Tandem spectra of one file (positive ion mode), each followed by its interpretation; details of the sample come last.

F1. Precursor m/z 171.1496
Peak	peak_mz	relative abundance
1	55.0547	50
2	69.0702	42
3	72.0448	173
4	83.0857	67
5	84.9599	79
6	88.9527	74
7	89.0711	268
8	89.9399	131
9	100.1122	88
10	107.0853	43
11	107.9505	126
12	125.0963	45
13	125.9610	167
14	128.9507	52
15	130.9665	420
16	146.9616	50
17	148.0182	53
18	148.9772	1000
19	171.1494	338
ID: Tentative composition C9H19N2O+. Much of the strong signal is not assigned to this ion. Eluted at 0.1 min.

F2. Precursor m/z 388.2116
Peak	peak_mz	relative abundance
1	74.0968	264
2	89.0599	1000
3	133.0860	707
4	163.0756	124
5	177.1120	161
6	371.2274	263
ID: Tentative composition C22H30NO5+. (p = 0.64). Eluted at 0.1 min.
Peak formulas, by exact mass: 163.0756 C10H11O2+; 74.0968 C4H12N+

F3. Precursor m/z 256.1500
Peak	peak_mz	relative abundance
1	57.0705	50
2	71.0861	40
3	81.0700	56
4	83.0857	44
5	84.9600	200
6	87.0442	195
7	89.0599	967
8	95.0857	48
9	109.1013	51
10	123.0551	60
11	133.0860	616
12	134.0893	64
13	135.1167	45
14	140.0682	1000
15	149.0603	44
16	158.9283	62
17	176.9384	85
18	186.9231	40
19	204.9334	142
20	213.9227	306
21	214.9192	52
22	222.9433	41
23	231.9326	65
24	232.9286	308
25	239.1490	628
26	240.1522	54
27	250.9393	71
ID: Fragments with one fitting formula: 89.0599 C4H9O2+. Possible markers: 89.0599 (polyethylene glycol unit). Eluted at 0.1 min.

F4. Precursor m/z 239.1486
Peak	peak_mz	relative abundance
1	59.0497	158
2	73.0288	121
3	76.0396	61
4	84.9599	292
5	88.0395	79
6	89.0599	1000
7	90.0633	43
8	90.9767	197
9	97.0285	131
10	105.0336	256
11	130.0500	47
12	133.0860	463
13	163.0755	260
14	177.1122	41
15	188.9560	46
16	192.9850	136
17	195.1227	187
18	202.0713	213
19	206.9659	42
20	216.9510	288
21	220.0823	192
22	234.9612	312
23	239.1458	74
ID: Tentative composition C10H23O6+. Possibly formed in the source. (p = 0.82). Eluted at 0.2 min.
Peak formulas, by exact mass: 195.1227 C8H19O5+; 177.1122 C8H17O4+; 133.0860 C6H13O3+; 105.0336 C7H5O+; 97.0285 C5H5O2+; 89.0599 C4H9O2+; 73.0288 C3H5O2+; 59.0497 C3H7O+

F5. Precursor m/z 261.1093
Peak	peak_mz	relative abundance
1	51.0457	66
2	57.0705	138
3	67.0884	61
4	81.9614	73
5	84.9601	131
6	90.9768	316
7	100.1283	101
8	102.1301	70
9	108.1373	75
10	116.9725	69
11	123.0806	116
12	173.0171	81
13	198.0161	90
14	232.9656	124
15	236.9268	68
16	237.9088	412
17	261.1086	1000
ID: Reads as inorganic or metal-containing ion. A better scan would help confirm this. (p = 0.77). Eluted at 0.1 min.

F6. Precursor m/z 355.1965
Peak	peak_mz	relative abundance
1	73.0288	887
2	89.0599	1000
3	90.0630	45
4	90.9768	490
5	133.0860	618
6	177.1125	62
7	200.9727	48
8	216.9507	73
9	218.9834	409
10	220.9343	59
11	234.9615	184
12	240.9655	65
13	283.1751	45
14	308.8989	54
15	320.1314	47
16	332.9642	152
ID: Tentative composition C15H31O9+. Another ion of the same compound would help confirm this. (p = 0.75). Eluted at 0.2 min.
Peak formulas, by exact mass: 283.1751 C12H27O7+; 177.1125 C8H17O4+; 133.0860 C6H13O3+; 89.0599 C4H9O2+; 73.0288 C3H5O2+

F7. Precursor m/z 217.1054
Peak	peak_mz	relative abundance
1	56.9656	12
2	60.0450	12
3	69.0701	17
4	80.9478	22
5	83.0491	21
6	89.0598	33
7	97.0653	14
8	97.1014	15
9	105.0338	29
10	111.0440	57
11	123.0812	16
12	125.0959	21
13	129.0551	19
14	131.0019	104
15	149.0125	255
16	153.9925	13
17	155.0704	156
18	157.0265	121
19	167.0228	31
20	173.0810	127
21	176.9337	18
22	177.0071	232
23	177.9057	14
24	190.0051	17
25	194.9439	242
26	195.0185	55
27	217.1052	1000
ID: Fragments with one fitting formula: 97.1014 C7H13+, 89.0598 C4H9O2+, 69.0701 C5H9+. Eluted at 0.1 min.

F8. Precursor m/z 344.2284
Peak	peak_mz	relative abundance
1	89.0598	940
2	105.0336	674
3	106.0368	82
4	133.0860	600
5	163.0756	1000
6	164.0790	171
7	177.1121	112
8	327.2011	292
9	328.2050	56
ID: [M+NH4]+ of C14H30O8, probably heptaethylene glycol, OCCOCCOCCOCCOCCOCCOCCO. Likely class: Organooxygen compounds. (p = 0.89). Eluted at 0.1 min.
Structure candidates for C14H30O8 [M+NH4]+, most likely first: heptaethylene glycol, OCCOCCOCCOCCOCCOCCOCCO (0.89); not listed (0.11)
Peak formulas, by exact mass: 327.2011 C14H31O8+; 177.1121 C8H17O4+ (*CCOCCOCCOCCO); 163.0756 C10H11O2+; 133.0860 C6H13O3+ (*CCOCCOCCO); 105.0336 C7H5O+; 89.0598 C4H9O2+ (*CCOCCO)

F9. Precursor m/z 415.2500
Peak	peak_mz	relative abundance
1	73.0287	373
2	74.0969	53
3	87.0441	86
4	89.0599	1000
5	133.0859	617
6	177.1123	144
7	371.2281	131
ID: Fragments with one fitting formula: 89.0599 C4H9O2+, 87.0441 C4H7O2+, 74.0969 C4H12N+, 73.0287 C3H5O2+. Possible markers: 89.0599 (polyethylene glycol unit). Eluted at 0.1 min.

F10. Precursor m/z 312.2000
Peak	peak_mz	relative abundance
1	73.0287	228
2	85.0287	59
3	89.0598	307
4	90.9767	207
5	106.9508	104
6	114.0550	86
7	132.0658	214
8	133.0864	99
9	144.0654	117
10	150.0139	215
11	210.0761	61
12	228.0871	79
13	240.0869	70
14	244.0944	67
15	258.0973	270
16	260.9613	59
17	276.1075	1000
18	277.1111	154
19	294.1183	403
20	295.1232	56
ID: Fragments with one fitting formula: 133.0864 C6H13O3+, 114.0550 C5H8NO2+, 89.0598 C4H9O2+, 85.0287 C4H5O2+, 73.0287 C3H5O2+. Possible markers: 89.0598 (polyethylene glycol unit). Eluted at 0.2 min.

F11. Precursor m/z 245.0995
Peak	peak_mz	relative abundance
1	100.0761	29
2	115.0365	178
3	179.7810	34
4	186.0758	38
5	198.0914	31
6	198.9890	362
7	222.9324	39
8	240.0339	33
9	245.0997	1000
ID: Tentative composition C9H18NaO6+. A better scan would help confirm this. Eluted at 0.1 min.

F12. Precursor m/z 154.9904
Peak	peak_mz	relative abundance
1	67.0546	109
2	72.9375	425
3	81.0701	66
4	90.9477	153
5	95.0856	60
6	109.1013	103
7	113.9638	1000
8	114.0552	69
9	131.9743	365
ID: Reads as inorganic or metal-containing ion. (p = 0.80). Eluted at 0.1 min.

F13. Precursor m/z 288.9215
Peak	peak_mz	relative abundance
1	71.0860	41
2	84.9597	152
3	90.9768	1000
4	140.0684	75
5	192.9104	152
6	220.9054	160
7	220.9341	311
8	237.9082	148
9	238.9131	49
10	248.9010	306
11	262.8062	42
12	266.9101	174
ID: Reads as inorganic or metal-containing ion. (p = 0.80). Eluted at 0.2 min.

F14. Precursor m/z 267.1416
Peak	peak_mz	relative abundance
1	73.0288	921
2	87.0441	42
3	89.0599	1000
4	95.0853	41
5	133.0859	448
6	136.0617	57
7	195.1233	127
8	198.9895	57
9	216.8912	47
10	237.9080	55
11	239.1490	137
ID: Tentative composition C11H23O7+. A better scan would help confirm this. (p = 0.72). Eluted at 0.2 min.
Structure candidates for C11H22O7 [M+H]+, most likely first: O=COCCOCCOCCOCCOCCO (in silico) (0.14); not listed (0.86)
Peak formulas, by exact mass: 239.1490 C10H23O6+; 195.1233 C8H19O5+; 133.0859 C6H13O3+; 95.0853 C7H11+; 89.0599 C4H9O2+; 87.0441 C4H7O2+; 73.0288 C3H5O2+

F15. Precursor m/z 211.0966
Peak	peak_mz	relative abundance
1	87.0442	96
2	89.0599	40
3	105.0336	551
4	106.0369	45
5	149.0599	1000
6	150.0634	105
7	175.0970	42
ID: [M+H]+ of C11H14O4; a weak lead is 2-(2-Hydroxyethoxy)ethyl benzoate, O=C(OCCOCCO)c1ccccc1 or something close to it. Likely class: Benzene and substituted derivatives. (p = 0.52). Eluted at 0.1 min.
Structure candidates for C11H14O4 [M+H]+, most likely first: 2-(2-Hydroxyethoxy)ethyl benzoate, O=C(OCCOCCO)c1ccccc1 (0.44); not listed (0.56)
Peak formulas, by exact mass: 149.0599 C9H9O2+; 105.0336 C7H5O+; 89.0599 C4H9O2+; 87.0442 C4H7O2+

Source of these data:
Sample origin: Homo sapiens
Acquired on: Q Exactive
Extract: ethanol-water (9:1)
Material: feces
Method: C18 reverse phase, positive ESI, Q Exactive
Time: day 1
MassIVE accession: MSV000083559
